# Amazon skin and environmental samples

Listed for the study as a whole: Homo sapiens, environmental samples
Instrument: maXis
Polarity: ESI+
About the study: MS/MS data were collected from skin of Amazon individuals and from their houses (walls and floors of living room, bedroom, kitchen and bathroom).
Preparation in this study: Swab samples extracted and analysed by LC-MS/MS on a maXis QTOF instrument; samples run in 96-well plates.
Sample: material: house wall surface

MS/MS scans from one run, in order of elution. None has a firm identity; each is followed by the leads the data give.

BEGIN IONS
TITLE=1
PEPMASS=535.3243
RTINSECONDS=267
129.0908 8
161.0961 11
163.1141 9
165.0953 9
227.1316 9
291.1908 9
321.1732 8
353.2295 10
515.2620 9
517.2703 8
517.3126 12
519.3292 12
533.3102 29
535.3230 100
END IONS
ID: Losses from the precursor: H2O to 517.3126. Candidate ion formulas, none certain: C26H51N2O5S2+ 0.13. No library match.

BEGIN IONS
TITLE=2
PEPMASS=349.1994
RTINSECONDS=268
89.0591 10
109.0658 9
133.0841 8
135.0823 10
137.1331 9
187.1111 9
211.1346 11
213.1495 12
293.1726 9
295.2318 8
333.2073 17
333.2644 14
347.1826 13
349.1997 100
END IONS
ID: Ion formula probably C18H30NaO5+. This scan alone may not settle the call.

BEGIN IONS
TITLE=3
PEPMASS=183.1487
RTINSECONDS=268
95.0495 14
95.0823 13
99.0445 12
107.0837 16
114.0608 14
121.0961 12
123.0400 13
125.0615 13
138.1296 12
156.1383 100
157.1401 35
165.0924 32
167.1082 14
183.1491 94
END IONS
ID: Ion formula probably C10H19N2O+. This scan alone may not settle the call.
